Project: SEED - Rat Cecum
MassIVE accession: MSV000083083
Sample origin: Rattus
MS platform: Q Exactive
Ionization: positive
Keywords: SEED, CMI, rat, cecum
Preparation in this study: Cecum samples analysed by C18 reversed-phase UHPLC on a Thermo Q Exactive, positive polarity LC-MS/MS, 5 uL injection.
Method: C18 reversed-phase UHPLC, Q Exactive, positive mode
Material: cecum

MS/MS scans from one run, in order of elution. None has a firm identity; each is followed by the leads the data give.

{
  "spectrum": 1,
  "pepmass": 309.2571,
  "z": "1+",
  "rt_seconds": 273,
  "peakList": [[67.0547, 32, "C5H7+"], [81.0700, 32, "C6H9+"], [105.0699, 41, "C8H9+"], [107.0854, 54, "C8H11+"], [121.1008, 35, "C9H13+ (C14H20 lost)"], [133.1010, 35, "C10H13+ (C13H20 lost)"], [143.0858, 37, "C11H11+ (C12H22 lost)"], [145.1017, 47, "C11H13+ (C12H20 lost)"], [147.1169, 113, "C11H15+ (C12H18 lost)"], [159.1168, 153, "C12H15+ (C11H18 lost)"], [161.1324, 117, "C12H17+ (C11H16 lost)"], [175.1481, 55, "C13H19+ (C10H14 lost)"], [185.1322, 50, "C14H17+ (C9H16 lost)"], [199.1481, 58, "C15H19+ (C8H14 lost)"], [208.1245, 103], [213.1641, 57, "C16H21+ (C7H12 lost)"], [227.1806, 43], [269.1062, 64], [287.1169, 163], [291.2119, 43], [305.1272, 56], [309.2570, 999, "C23H33+ precursor"]]
}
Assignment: Composition C23H33+; not identified further. This ion alone may not settle the call.

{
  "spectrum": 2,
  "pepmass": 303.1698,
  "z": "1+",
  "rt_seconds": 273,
  "peakList": [[124.0758, 73, "C7H10NO+ (C10H13NO2 lost)"], [148.0755, 59, "C9H10NO+ (C8H13NO2 lost)"], [166.0863, 180, "C9H12NO2+ (C8H11NO lost)"], [180.1015, 79, "C10H14NO2+ (C7H9NO lost)"], [230.1431, 50], [243.1492, 999, "C15H19N2O+ (C2H4O2 lost)"], [244.1528, 81], [285.1598, 54, "C17H21N2O2+ (H2O lost)"], [303.1698, 984, "C17H23N2O3+ precursor"]]
}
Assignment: [M+H]+ of C17H22N2O3; a weak lead is CCC1=C(C)C(=O)NC1=Cc1[nH]c(C)c(CCC(=O)O)c1C or something close to it. Class: Tetrapyrroles and derivatives.
Structure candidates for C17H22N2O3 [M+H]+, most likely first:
29% CCC1=C(C)C(=O)NC1=Cc1[nH]c(C)c(CCC(=O)O)c1C
5% CCC1=C(CC)C(=Cc2[nH]cc(CCC(=O)O)c2C)NC1=O
4% CCC1=C(C)C(=O)NC1=Cc1cc(C)c(CCCC(=O)O)[nH]1
62% something else

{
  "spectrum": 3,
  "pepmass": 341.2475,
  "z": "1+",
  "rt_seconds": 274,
  "peakList": [[81.0702, 50, "C6H9+"], [95.0853, 42, "C7H11+"], [105.0700, 43, "C8H9+"], [107.0861, 60, "C8H11+"], [109.1015, 39, "C8H13+"], [119.0859, 40, "C9H11+"], [133.1021, 93, "C10H13+"], [138.0555, 45], [147.1168, 52, "C11H15+ (C12H18O2 lost)"], [159.1163, 95, "C12H15+ (C11H18O2 lost)"], [161.1327, 56, "C12H17+ (C11H16O2 lost)"], [171.1175, 157, "C13H15+ (C10H18O2 lost)"], [173.1313, 38], [185.1336, 54], [199.1495, 54], [213.1277, 58, "C15H17O+ (C8H16O lost)"], [213.1638, 116, "C16H21+ (C7H12O2 lost)"], [231.1380, 53, "C15H19O2+ (C8H14 lost)"], [247.1723, 36], [281.2270, 131, "C21H29+ (C2H4O2 lost)"], [323.2370, 69, "C23H31O+ (H2O lost)"], [341.2474, 999, "C23H33O2+ precursor"]]
}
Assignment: C23H33O2+; most likely C23H36O4 as [M+H-2H2O]+. No structure assigned.
Structure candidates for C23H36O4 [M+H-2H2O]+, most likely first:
8% CC(CC(=O)O)C1CCC2C3C=CC4CC(O)CCC4(C)C3CC(O)C12C
3% CC(CC(=O)O)C1C=CC2C3C(O)CC4CC(O)CCC4(C)C3CCC12C (in silico)
89% something else

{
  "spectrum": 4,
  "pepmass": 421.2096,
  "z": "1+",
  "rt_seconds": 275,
  "peakList": [[148.0733, 72, "C7H11NNaO+"], [315.1674, 999, "C16H24N2NaO3+ (C7H6O lost)"], [316.1711, 104], [421.2097, 668, "C23H30N2NaO4+ precursor"]]
}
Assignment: C23H30N2NaO4+; most likely C23H30N2O4 as [M+Na]+. No structure assigned.

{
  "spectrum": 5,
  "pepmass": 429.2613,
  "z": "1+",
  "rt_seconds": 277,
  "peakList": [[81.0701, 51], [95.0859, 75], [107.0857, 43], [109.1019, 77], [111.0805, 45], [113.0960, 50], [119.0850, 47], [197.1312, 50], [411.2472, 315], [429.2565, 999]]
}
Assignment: Low-mass fragments fit 113.0960 C7H13O+, 111.0805 C7H11O+, 107.0857 C8H11+, 95.0859 C7H11+, 81.0701 C6H9+. Formula: undetermined. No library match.

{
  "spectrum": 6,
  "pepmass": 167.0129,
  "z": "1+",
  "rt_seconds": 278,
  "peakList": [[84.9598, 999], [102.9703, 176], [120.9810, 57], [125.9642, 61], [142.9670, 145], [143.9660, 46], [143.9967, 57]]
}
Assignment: Reads as inorganic or metal-containing ion.

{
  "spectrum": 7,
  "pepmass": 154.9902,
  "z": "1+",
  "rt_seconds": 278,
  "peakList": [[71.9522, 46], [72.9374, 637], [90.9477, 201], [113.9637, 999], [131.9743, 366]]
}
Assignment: Reads as inorganic or metal-containing ion.

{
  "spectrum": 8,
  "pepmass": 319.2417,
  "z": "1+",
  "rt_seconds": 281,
  "peakList": [[81.0701, 57, "C6H9+"], [95.0854, 53, "C7H11+"], [107.0855, 42, "C8H11+"], [109.1014, 45, "C8H13+"], [121.1011, 44, "C9H13+ (C15H18 lost)"], [135.1167, 41, "C10H15+ (C14H16 lost)"], [157.1014, 47, "C12H13+ (C12H18 lost)"], [159.1168, 124, "C12H15+ (C12H16 lost)"], [171.1168, 43, "C13H15+ (C11H16 lost)"], [173.1327, 55, "C13H17+ (C11H14 lost)"], [185.1328, 70, "C14H17+ (C10H14 lost)"], [195.1167, 50, "C15H15+ (C9H16 lost)"], [197.1326, 49, "C15H17+ (C9H14 lost)"], [209.1324, 145, "C16H17+ (C8H14 lost)"], [211.1481, 95, "C16H19+ (C8H12 lost)"], [223.1482, 175, "C17H19+ (C7H12 lost)"], [225.1635, 45, "C17H21+ (C7H10 lost)"], [237.1636, 67, "C18H21+ (C6H10 lost)"], [249.1635, 47, "C19H21+ (C5H10 lost)"], [263.1793, 129, "C20H23+ (C4H8 lost)"], [277.1950, 50, "C21H25+ (C3H6 lost)"], [319.2419, 999, "C24H31+ precursor"]]
}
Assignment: Best ion formula, uncertain: C24H31+.
